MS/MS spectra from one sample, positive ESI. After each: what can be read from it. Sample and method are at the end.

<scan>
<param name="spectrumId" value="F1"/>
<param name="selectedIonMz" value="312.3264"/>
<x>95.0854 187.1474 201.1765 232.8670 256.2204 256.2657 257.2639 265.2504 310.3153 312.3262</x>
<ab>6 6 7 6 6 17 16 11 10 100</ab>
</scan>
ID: The ion is C20H42NO+. This scan alone may not settle the call. RT 11.0 min.

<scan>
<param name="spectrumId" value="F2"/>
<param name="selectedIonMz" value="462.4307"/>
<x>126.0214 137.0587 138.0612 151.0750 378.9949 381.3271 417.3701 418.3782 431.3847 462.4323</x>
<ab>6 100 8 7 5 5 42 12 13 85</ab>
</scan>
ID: Ranked ion formulas (unconfirmed): C30H56NO2+, score 0.54. If right, neutral C30H55NO2, [M+H]+. If C30H56NO2+: fragments: 417.3701 C28H49O2+, 137.0587 C8H9O2+. RT 11.0 min.

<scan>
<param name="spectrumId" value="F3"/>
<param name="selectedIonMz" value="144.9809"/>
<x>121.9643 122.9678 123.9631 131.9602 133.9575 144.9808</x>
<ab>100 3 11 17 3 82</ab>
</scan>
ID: Likely inorganic or metal-containing ion. Confidence 0.80. RT 11.0 min.

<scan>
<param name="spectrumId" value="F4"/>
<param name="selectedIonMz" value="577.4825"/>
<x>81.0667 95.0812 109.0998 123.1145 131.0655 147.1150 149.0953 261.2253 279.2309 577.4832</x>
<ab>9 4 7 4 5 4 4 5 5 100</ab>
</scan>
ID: Fragments: 279.2309 C18H31O2+, 149.0953 C10H13O+. Tentative composition C36H65O5+. RT 11.0 min.

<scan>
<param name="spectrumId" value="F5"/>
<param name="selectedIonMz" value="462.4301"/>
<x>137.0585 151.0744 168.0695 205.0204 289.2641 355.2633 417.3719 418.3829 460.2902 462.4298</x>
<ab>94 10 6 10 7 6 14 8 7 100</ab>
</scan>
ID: Neutral losses: C2H7N to 417.3719. Fragment formulas: 417.3719 C28H49O2+, 151.0744 C9H11O2+, 137.0585 C8H9O2+. Tentative composition C30H56NO2+. Confidence 0.73. RT 11.0 min.

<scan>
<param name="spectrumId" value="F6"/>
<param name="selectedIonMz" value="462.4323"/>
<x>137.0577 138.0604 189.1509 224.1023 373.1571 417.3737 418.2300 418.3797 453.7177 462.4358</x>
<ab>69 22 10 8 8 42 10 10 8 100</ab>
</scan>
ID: Neutral losses: C2H7N to 417.3737. RT 11.0 min.

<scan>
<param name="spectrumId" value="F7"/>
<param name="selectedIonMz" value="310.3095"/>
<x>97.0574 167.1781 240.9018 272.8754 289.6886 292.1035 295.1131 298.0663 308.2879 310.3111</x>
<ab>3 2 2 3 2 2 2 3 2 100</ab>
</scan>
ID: Tentative composition C20H40NO+. This scan alone may not settle the call. RT 11.0 min.

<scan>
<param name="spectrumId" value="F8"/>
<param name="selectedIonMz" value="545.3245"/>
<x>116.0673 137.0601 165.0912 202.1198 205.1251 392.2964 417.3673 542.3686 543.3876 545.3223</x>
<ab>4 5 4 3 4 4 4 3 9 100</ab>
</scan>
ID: By mass alone: 165.0912 C10H13O2+, 137.0601 C8H9O2+. RT 11.1 min.

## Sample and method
Species: Mus musculus
Instrument: maXis
Preparation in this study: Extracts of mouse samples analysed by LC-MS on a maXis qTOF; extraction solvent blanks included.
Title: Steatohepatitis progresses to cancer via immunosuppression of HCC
Keywords: HCC, NAFLD, NASH
